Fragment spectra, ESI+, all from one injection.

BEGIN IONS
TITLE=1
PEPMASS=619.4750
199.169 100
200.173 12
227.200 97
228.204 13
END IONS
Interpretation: Assigned ions: 227.200 C14H27O2+, 199.169 C12H23O2+. Likely CCCCCCCCCCCC(=O)OCCOCCOCCOCCOCCOCCOC(=O)CCCCCCCCC or a close isomer (C34H66O9, [M+H]+). Retention 433 s.

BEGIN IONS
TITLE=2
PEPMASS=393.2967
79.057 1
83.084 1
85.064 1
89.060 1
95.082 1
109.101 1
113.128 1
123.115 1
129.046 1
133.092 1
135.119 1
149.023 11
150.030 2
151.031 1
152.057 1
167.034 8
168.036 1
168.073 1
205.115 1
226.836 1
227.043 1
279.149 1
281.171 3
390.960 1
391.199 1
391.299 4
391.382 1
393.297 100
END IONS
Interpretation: Likely formula C24H40O4 ([M+H]+, ion C24H41O4+). This scan alone may not settle the call. Retention 437 s.

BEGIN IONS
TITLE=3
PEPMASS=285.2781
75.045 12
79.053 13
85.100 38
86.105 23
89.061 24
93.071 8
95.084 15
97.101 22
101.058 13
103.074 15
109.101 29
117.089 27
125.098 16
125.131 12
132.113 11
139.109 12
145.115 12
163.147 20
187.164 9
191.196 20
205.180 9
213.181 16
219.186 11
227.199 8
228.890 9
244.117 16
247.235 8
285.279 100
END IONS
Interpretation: Main product ions: 109.101 C8H13+, 101.058 C5H9O2+, 97.101 C7H13+, 85.100 C6H13+. Ion formula C18H37O2+; adduct and structure open. Retention 437 s.

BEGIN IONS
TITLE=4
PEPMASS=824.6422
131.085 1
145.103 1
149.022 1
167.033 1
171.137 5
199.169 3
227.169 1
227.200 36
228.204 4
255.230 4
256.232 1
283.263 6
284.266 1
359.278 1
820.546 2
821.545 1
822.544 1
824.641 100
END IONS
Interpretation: Likely formula C44H86O12 ([M+NH4]+, ion C44H90NO12+). Retention 441 s.
Ranked candidates for C44H86O12 [M+NH4]+: CCCCCCCCCCCCCC(=O)OCCOCCOCCOCCOCCOCCOCCOCCOCCOC(=O)CCCCCCCCCCC (in silico): 19%; not listed: 81%

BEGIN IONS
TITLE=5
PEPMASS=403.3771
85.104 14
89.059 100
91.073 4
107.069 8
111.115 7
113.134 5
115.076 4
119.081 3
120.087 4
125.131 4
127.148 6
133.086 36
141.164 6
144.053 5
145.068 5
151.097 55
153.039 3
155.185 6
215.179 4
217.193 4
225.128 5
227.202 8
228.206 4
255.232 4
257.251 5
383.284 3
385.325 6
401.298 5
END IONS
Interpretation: Main product ions: 151.097 C6H15O4+, 107.069 C4H11O3+. Tentatively 2-[2-(2-octadecoxyethoxy)ethoxy]ethanol, CCCCCCCCCCCCCCCCCCOCCOCCOCCO or a related isomer (C24H50O4, [M+H]+). Retention 441 s.
Ranked candidates for C24H50O4 [M+H]+: 2-[2-(2-octadecoxyethoxy)ethoxy]ethanol, CCCCCCCCCCCCCCCCCCOCCOCCOCCO: 55%; CC(C)CCCCCCCCCCCCCCCOCCOCCOCCO (in silico): 4%; not listed: 41%

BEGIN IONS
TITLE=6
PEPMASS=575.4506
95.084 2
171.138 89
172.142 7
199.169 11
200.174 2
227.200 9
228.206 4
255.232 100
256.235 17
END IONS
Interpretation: Fragments: 255.232 C16H31O2+, 227.200 C14H27O2+, 199.169 C12H23O2+, 171.138 C10H19O2+. Tentative composition C32H63O8+. Retention 445 s.
Ranked candidates for C32H62O8 [M+H]+: CCCCCCCCCCCCCC(=O)OCCOCCOCCOCCOCCOC(=O)CCCCCCC (in silico): 16%; not listed: 84%

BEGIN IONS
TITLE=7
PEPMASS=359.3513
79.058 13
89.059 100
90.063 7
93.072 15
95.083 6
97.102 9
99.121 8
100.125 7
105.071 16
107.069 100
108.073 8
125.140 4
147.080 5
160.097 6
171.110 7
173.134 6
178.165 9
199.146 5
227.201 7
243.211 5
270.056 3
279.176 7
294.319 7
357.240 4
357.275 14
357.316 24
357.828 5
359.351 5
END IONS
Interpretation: Tentative composition C22H47O3+. This scan alone may not settle the call. Retention 451 s.
Ranked candidates for C22H46O3 [M+H]+: 2-(2-octadecoxyethoxy)ethanol, CCCCCCCCCCCCCCCCCCOCCOCCO: 11%; 2-methoxy-3-octadecoxypropan-1-ol, CCCCCCCCCCCCCCCCCCOCC(CO)OC: 10%; 2-[2-(16-methylheptadecoxy)ethoxy]ethanol, CC(C)CCCCCCCCCCCCCCCOCCOCCO: 6%; 1-methoxy-3-octadecoxypropan-2-ol, CCCCCCCCCCCCCCCCCCOCC(O)COC: 6%; not listed: 67%

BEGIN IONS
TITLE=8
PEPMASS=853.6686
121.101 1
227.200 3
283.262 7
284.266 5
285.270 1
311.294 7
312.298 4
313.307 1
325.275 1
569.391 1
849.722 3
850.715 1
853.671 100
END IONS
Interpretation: Tentatively CCCCCCCCCCCCCCCCCC(=O)OCCOCCOCCOCCOCCOCCOCCOC(=O)CCCCCCCCCCCCCCC or a related isomer (C48H94O10, [M+Na]+). This ion alone may not settle the call. Retention 452 s.

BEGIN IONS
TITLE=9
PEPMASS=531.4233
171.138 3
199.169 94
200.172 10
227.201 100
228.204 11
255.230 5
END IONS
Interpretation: Fragments: 227.201 C14H27O2+, 199.169 C12H23O2+. Tentative composition C30H59O7+. Retention 453 s.
Ranked candidates for C30H58O7 [M+H]+: CCCCCCCCCCCC(=O)OCCOCCOCCOCCOC(=O)CCCCCCCCC: 48%; not listed: 52%

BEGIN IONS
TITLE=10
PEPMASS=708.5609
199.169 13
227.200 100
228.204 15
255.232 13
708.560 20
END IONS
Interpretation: Fragment formulas: 255.232 C16H31O2+, 227.200 C14H27O2+. Tentatively CCCCCCCCCCCC(=O)OCCOCCOCCOCCOCCOCCOCCOC(=O)CCCCCCCCCCC or a related isomer (C38H74O10, [M+NH4]+). Likely class: Glycerolipids. Retention 456 s.
Ranked candidates for C38H74O10 [M+NH4]+: CCCCCCCCCCCC(=O)OCCOCCOCCOCCOCCOCCOCCOC(=O)CCCCCCCCCCC: 67%; not listed: 33%

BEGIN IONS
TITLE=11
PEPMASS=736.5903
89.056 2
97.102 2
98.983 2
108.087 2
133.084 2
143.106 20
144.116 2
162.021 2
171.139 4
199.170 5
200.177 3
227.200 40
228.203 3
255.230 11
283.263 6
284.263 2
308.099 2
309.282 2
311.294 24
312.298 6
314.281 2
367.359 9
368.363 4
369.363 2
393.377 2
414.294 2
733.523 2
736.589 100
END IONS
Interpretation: Small ions: 171.139 C10H19O2+, 97.102 C7H13+. Retention 457 s.

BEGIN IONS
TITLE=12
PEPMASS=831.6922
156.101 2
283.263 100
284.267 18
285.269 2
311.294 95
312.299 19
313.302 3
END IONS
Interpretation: Tentative composition C48H95O10+. This ion alone may not settle the call. Retention 459 s.

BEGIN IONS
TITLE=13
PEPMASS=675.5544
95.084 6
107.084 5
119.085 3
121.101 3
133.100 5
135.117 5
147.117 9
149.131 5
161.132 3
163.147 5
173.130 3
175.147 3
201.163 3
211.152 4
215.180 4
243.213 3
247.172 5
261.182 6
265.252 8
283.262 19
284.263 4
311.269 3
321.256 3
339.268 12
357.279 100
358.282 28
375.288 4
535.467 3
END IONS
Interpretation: Assigned ions: 357.279 C24H37O2+, 339.268 C24H35O+, 283.262 C18H35O2+, 147.117 C11H15+. Likely formula C42H74O6 ([M+H]+, ion C42H75O6+). Retention 461 s.
Ranked candidates for C42H74O6 [M+H]+: CCCCCCC(O)CCCCCCCCCCC(=O)OC1CCC2(C)C(CCC3C2CC(O)C2(C)C(C(C)CCC(=O)O)CCC32)C1 (in silico): 8%; CCCCCCC(O)CCCCCCCCCCC(=O)OC1CCC2(C)C(C1)CC(O)C1C2CCC2(C)C(C(C)CCC(=O)O)CCC12 (in silico): 6%; not listed: 86%

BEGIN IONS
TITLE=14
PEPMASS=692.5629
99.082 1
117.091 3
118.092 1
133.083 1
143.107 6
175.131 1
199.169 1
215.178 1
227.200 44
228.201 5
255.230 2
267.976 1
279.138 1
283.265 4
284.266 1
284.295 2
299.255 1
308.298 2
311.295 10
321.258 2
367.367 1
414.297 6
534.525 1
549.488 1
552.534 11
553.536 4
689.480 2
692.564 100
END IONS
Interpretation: Ranked ion formulas (unconfirmed): C38H79NO7P+ 0.27. Retention 464 s.

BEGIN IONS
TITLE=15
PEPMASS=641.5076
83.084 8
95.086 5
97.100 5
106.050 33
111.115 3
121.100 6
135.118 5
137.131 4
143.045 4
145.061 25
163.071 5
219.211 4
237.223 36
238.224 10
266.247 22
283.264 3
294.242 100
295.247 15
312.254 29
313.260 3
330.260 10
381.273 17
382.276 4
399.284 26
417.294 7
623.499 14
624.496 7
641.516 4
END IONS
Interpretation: Mass differences fit H2O to 623.499. Fragment formulas: 399.284 C21H39N2O5+, 312.254 C18H34NO3+, 294.242 C18H32NO2+, 237.223 C16H29O+, 145.061 C5H9N2O3+, 106.050 C3H8NO3+. Likely formula C36H68N2O7 ([M+H]+, ion C36H69N2O7+). Retention 468 s.
Ranked candidates for C36H68N2O7 [M+H]+: Topostin D (D640), CCCCCCCCCCCCCC(CC(=O)NCC(=O)NC(CO)C(=O)O)OC(=O)CCCCCCCCCCCC(C)C: 21%; CC(C)CCCCCCCCCCCC(=O)OC(CCCCCCCCCCC(C)C)CC(=O)NCC(=O)NC(CO)C(=O)O: 20%; NAGlySer 15:0/16:0, CCCCCCCCCCCCCCC(=O)OC(CCCCCCCC)CCCCCCC(=O)NCC(=O)NC(CO)C(=O)O: 13%; not listed: 46%

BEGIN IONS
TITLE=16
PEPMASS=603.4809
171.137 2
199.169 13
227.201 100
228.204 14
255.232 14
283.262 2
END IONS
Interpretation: Tentative composition C34H67O8+. This ion alone may not settle the call. Retention 475 s.

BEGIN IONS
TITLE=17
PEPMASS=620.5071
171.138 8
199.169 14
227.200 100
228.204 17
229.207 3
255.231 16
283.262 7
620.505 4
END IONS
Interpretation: Fragments: 283.262 C18H35O2+, 255.231 C16H31O2+, 227.200 C14H27O2+, 199.169 C12H23O2+, 171.138 C10H19O2+. Tentatively CCCCCCCCCCCC(=O)OCCOCCOCCOCCOCCOC(=O)CCCCCCCCCCC or a related isomer (C34H66O8, [M+NH4]+). Retention 475 s.
Ranked candidates for C34H66O8 [M+NH4]+: CCCCCCCCCCCC(=O)OCCOCCOCCOCCOCCOC(=O)CCCCCCCCCCC: 56%; not listed: 44%

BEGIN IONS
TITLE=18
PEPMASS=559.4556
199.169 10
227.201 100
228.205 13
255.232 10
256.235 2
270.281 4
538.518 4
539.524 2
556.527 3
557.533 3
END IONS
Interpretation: Tentatively CCCCCCCCCCCC(=O)OCCOCCOCCOCCOC(=O)CCCCCCCCCCC or a related isomer (C32H62O7, [M+H]+). This scan alone may not settle the call. Retention 485 s.
Ranked candidates for C32H62O7 [M+H]+: CCCCCCCCCCCC(=O)OCCOCCOCCOCCOC(=O)CCCCCCCCCCC: 62%; not listed: 38%

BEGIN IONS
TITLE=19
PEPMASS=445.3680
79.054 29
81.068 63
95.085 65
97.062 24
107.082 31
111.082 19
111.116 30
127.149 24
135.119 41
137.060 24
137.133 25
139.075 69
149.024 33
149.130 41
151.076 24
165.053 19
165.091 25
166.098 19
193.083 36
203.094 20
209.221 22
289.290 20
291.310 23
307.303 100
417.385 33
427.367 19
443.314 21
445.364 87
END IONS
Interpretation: Ion formula C29H49O3+; adduct and structure open. This scan alone may not settle the call. Much of the strong signal is not assigned to this ion. Retention 490 s.

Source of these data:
Sample origin: Homo sapiens
Instrument: maXis
Extract: 90% ethanol
Material: feces (swab extract)
Data set: AMG 500 09202016
